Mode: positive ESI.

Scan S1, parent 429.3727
{(135.0796,7) "C9H11O+",(137.0959,4) "C9H13O+",(149.0968,14) "C10H13O+",(163.1112,14) "C11H15O+",(165.0901,100) "C10H13O2+",(166.0941,11),(175.1089,6),(177.0913,16) "C11H13O2+",(187.1108,7) "C13H15O+",(191.1077,18),(201.1281,4) "C14H17O+",(205.1227,21) "C13H17O2+",(206.1263,6),(219.1378,14) "C14H19O2+",(233.1548,7),(247.1688,6) "C16H23O2+",(429.3727,18) "precursor"}
Call: Likely formula C29H48O2 ([M+H]+, ion C29H49O2+). Likely class: Prenol lipids. Confidence 0.73. tR 10.5 min.
Candidates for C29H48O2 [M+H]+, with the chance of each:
C=C(C)CCCC(C)CCCC(C)CCCC1(C)CCc2c(C)c(O)c(C)c(C)c2O1: 0.30
C=C(C)C(CCC(C)CCCC(C)C)CCC1(C)CCc2c(C)c(O)c(C)c(C)c2O1: 0.03
not listed: 0.67

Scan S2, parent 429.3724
{(137.0964,4) "C9H13O+",(149.0970,11),(163.1128,17),(165.0910,100) "C10H13O2+",(166.0941,10),(177.0908,12) "C11H13O2+",(191.1076,12),(205.1205,15),(219.1368,5) "C14H19O2+",(233.1530,5) "C15H21O2+",(429.3680,7) "precursor"}
Call: Ion formula C29H49O2+; adduct and structure open. Likely class: Prenol lipids. A better scan would help confirm this. Confidence 0.94. tR 10.7 min.
Candidates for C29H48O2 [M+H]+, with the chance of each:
C=C(C)CCCC(C)CCCC(C)CCCC1(C)CCc2c(C)c(O)c(C)c(C)c2O1: 0.30
C=C(C)C(CCC(C)CCCC(C)C)CCC1(C)CCc2c(C)c(O)c(C)c(C)c2O1: 0.03
not listed: 0.67

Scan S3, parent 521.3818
{(127.1086,13),(155.1421,14) "C10H19O+",(190.9011,10),(327.2534,23) "C19H35O4+",(349.2355,8) "C19H34NaO4+",(355.2850,43) "C21H39O4+",(356.2888,15),(377.2650,10) "C21H38NaO4+",(381.3316,8),(519.4022,10),(521.3801,100) "precursor"}
Call: Ion formula probably C29H54NaO6+. tR 10.7 min.

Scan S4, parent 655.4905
{(319.2266,17) "C20H31O3+",(337.2729,4) "C21H37O3+",(338.2767,5),(375.2487,4),(521.3791,6) "C29H54NaO6+",(655.4916,100) "precursor"}
Call: Likely formula C39H68O6 ([M+Na]+, ion C39H68NaO6+). A better scan would help confirm this. Confidence 0.70. tR 10.7 min.

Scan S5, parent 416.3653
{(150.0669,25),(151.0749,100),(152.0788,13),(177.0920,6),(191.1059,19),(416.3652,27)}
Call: Tentative formulas, best first: C24H51NO2P+, score 0.15. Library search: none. tR 10.8 min.

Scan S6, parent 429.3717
{(137.0966,6) "C9H13O+",(149.0944,9),(163.1092,10),(165.0909,100) "C10H13O2+",(166.0953,8),(175.1107,5) "C12H15O+",(177.0900,12) "C11H13O2+",(191.1044,17),(205.1225,14) "C13H17O2+",(219.1373,8) "C14H19O2+",(233.1467,5),(429.3737,19) "precursor"}
Call: Ion formula probably C29H49O2+. Likely class: Prenol lipids. A better scan would help confirm this. Confidence 0.90. tR 11.1 min.
Candidates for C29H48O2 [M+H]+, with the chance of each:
Cc1c(C)c2c(c(C)c1O)CCC(C)(C=CCC(C)CCCC(C)CCCC(C)C)O2: 0.21
not listed: 0.79

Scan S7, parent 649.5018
{(135.1161,1) "C10H15+",(153.1275,2) "C10H17O+",(183.1754,4),(209.1121,2),(211.1291,6),(227.1639,1) "C13H23O3+",(257.2124,2),(427.3426,8) "C25H47O5+",(428.3474,2),(439.3786,11) "C27H51O4+",(440.3842,4),(447.3052,2),(449.3229,20) "C25H46NaO5+",(450.3273,3),(461.3597,5) "C27H50NaO4+",(462.3655,2),(647.4840,9),(649.5009,100) "precursor"}
Call: Ion formula probably C37H70NaO7+. tR 11.2 min.

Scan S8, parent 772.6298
{(195.0012,12),(264.2698,13),(282.2795,19) "C18H36NO+",(283.2822,8),(328.3237,10),(535.4380,7),(549.4112,5),(574.5480,6),(592.5678,100) "C38H74NO3+",(593.5681,44),(594.5709,7),(610.5793,39),(611.5765,12) "C42H75O2+"}
Call: Likely formula C44H85NO9 ([M+H]+, ion C44H86NO9+). Likely class: Sphingolipids. Confidence 0.98. tR 11.3 min.

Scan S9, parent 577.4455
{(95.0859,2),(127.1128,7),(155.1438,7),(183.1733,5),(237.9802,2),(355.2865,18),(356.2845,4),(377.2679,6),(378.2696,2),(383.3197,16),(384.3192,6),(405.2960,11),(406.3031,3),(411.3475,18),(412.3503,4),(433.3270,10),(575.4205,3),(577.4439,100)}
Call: Ion formula C33H62NaO6+; adduct and structure open. A better scan would help confirm this. tR 11.7 min.

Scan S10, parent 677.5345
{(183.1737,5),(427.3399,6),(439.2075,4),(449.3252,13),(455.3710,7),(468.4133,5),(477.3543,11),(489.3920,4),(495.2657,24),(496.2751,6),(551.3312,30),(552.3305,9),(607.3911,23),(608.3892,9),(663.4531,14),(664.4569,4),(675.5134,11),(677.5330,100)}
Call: Ion formula probably C39H74NaO7+. tR 11.8 min.

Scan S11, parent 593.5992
{(309.3267,20) "C20H41N2+",(310.3111,100) "C20H40NO+",(311.3163,24),(327.3375,30) "C20H43N2O+",(328.3401,9),(593.5995,11) "precursor"}
Call: Likely CCCCCCCCCCCCCCCCCC(=O)NCCNC(=O)CCCCCCCCCCCCCCCCC or a close isomer (C38H76N2O2, [M+H]+). Likely class: Fatty Acyls. Confidence 0.75. tR 11.9 min.
Candidates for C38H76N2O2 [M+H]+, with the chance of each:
CCCCCCCCCCCCCCCCCC(=O)NCCNC(=O)CCCCCCCCCCCCCCCCC: 0.75
not listed: 0.25

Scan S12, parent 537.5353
{(281.2949,15) "C18H37N2+",(282.2789,100) "C18H36NO+",(283.2819,18),(299.3063,26) "C18H39N2O+",(300.3108,4)}
Call: [M+H]+ of C34H68N2O2; a weak lead is N-[2-(hexadecanoylamino)ethyl]hexadecanamide, CCCCCCCCCCCCCCCC(=O)NCCNC(=O)CCCCCCCCCCCCCCC or something close to it. Likely class: Fatty Acyls. Confidence 0.68. tR 12.0 min.
Candidates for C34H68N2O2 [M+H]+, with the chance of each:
N-[2-(hexadecanoylamino)ethyl]hexadecanamide, CCCCCCCCCCCCCCCC(=O)NCCNC(=O)CCCCCCCCCCCCCCC: 0.68
not listed: 0.32

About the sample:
Source given for the study: food metagenome
Instrument: maXis
This injection: method: C18 reverse phase, positive ESI, maXis Impact HD; food source: complex; extract: ethanol-water (19:1); material: choco orange snack
Project: GFOP - Food - Italy - Italy plate2
